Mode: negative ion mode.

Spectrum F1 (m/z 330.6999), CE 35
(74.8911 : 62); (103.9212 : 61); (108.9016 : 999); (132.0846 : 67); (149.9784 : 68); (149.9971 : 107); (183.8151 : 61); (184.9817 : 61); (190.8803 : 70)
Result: Likely inorganic or metal-containing ion. This scan alone may not settle the call. (p = 0.78). Retention 44 s.

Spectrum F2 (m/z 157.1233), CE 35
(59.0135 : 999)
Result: Best ion formula, uncertain: C9H17O2-. Possibly formed in the source. (p = 0.72) The spectrum may be mixed. Retention 40 s.
Peak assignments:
- 59.0135 C2H3O2- loss of C7H14

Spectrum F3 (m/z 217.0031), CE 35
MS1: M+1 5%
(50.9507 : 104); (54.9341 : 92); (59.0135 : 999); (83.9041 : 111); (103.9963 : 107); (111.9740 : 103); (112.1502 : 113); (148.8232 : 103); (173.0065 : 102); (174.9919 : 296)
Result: Mass differences fit C2H2O to 174.9919. Tentative formulas, best first: C4H11O6P2- (37% of fragment height). Retention 49 s.

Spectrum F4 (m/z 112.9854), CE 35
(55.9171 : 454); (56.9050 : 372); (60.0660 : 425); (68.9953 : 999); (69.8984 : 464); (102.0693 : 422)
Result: [M-H]- of C2HF3O2; best candidate, uncertain: Trifluoroacetic acid, O=C(O)C(F)(F)F. Some main peaks are unassigned, so the spectrum may be mixed. The spectrum may be mixed. Retention 47 s.

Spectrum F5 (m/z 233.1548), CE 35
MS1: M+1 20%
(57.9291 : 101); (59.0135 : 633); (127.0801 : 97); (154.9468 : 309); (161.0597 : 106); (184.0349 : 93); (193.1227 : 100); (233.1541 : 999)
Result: Ion C15H21O2-, likely [M-H]- of C15H22O2; structure open. (p = 0.80). Retention 43 s.
Peak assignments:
- 59.0135 C2H3O2-
- 161.0597 C10H9O2- loss of C5H12
- 193.1227 C12H17O2- loss of C3H4
- 233.1541 C15H21O2- precursor

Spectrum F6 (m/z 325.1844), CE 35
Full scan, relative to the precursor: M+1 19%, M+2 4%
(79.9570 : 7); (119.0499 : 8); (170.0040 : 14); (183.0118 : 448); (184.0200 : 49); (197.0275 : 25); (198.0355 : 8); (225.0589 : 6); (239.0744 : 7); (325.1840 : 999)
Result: [M-H]- of C18H30O3S; a weak lead is 4-dodecan-6-ylbenzenesulfonic acid, CCCCCCC(CCCCC)c1ccc(S(=O)(=O)O)cc1 or something close to it. Likely class: Benzene and substituted derivatives. (p = 0.52). Retention 54 s.
Peak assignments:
- 183.0118 C8H7O3S-
- 184.0200 C8H8O3S-•
- 197.0275 C9H9O3S-
- 325.1840 C18H29O3S- precursor
Possible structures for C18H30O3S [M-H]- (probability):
- 4-dodecan-3-ylbenzenesulfonic acid, CCCCCCCCCC(CC)c1ccc(S(=O)(=O)O)cc1 (0.30)
- 4-dodecan-2-ylbenzenesulfonic acid, CCCCCCCCCCC(C)c1ccc(S(=O)(=O)O)cc1 (0.09)
- 4-dodecan-6-ylbenzenesulfonic acid, CCCCCCC(CCCCC)c1ccc(S(=O)(=O)O)cc1 (0.03)
- 4-(4,6,8-trimethylnonan-3-yl)benzenesulfonic acid, CCC(c1ccc(S(=O)(=O)O)cc1)C(C)CC(C)CC(C)C (0.03)
- none of these (0.55)

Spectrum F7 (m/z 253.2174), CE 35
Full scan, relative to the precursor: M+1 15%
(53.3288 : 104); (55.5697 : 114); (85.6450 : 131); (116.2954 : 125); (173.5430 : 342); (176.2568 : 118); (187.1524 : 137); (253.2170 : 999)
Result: Best ion formula, uncertain: C16H29O2-. This scan alone may not settle the call. Some main peaks are unassigned, so the spectrum may be mixed. Retention 41 s.

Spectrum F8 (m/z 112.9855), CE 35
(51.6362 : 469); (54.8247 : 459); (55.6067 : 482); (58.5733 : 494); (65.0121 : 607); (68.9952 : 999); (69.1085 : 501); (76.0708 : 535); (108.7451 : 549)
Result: Best ion formula, uncertain: C2F3O2-. Some main peaks are unassigned, so the spectrum may be mixed. The spectrum may be mixed. Retention 52 s.

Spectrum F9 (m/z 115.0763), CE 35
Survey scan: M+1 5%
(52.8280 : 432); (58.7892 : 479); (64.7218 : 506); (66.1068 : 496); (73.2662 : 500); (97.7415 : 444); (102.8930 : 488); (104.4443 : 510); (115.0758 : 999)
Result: Best ion formula, uncertain: C6H11O2-. This scan alone may not settle the call. Some main peaks are unassigned, so the spectrum may be mixed. Retention 45 s.

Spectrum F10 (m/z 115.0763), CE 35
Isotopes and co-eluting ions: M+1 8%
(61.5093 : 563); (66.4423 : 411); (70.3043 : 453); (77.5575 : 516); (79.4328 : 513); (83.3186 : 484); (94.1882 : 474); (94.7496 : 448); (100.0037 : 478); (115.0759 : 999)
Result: Best ion formula, uncertain: C6H11O2-. This scan alone may not settle the call. Some main peaks are unassigned, so the spectrum may be mixed. Retention 50 s.

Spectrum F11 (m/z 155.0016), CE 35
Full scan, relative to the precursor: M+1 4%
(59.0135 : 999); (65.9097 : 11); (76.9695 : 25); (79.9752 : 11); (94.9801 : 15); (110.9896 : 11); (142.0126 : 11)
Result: Best ion formula, uncertain: C3H7O5S-. The call may need more than this one scan. (p = 0.81). Retention 43 s.
Peak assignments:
- 59.0135 C2H3O2- loss of CH4O3S
Possible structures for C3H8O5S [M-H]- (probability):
- LLQ, O=S(=O)(O)CC(O)CO (0.45)
- 2,2-dihydroxypropane-1-sulfonic acid, CC(O)(O)CS(=O)(=O)O (0.03)
- none of these (0.52)

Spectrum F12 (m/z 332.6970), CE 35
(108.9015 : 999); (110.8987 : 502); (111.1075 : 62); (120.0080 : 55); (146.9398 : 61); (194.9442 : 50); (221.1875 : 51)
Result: Likely inorganic or metal-containing ion. (p = 0.65). Retention 41 s.

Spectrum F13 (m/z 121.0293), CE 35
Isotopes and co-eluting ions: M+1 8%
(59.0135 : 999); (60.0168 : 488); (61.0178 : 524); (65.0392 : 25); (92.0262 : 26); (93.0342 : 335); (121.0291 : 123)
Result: Ion C7H5O2-, likely [M-H]- of C7H6O2; structure open. Retention 41 s.

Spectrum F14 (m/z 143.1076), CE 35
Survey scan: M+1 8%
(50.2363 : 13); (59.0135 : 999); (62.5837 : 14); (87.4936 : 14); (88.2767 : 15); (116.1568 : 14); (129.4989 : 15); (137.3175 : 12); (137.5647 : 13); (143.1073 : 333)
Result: Ion C8H15O2-, likely [M-H]- of C8H16O2; structure open. This scan alone may not settle the call. (p = 0.75). Retention 40 s.
Peak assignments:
- 59.0135 C2H3O2- loss of C6H12
- 143.1073 C8H15O2- precursor
Possible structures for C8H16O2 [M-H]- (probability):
- Hexyl acetate, CCCCCCOC(C)=O (0.22)
- none of these (0.78)

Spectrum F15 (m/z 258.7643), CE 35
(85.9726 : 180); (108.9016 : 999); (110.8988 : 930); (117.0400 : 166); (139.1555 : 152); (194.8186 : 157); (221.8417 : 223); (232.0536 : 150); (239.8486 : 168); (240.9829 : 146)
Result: Likely inorganic or metal-containing ion. (p = 0.80). Retention 52 s.

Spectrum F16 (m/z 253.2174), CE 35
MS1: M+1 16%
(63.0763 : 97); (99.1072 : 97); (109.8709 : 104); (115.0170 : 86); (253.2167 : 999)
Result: Best ion formula, uncertain: C16H29O2-. Retention 46 s.

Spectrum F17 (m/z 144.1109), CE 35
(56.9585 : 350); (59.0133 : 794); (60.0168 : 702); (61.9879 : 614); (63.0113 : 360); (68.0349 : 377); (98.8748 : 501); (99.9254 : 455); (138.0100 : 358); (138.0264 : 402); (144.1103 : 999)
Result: Best ion formula, uncertain: C8H15O2-. The selected precursor is its M+1 isotope peak. Retention 41 s.

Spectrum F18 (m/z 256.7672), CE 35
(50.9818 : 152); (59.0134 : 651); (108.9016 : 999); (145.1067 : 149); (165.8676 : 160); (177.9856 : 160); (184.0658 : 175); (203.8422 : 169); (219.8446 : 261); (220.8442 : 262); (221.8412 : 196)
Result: Likely inorganic or metal-containing ion. (p = 0.80) The spectrum may be mixed. Retention 52 s.

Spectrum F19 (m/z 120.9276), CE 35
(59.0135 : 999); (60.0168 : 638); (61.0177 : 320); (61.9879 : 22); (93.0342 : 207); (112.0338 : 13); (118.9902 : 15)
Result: No confident match or formula. The spectrum may be mixed. Retention 43 s.

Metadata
Organism or sample type: Vibrio cholerae
Instrument: Thermo Fusion Orbitrap
Study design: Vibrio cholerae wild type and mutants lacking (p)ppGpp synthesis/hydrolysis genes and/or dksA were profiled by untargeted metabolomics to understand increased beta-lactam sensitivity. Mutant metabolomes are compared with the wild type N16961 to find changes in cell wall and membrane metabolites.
Run details: method: hilic neg; strain: N16961 background; material: bacterial cells; factor: mutanat; sample source: Bacterial origin
Data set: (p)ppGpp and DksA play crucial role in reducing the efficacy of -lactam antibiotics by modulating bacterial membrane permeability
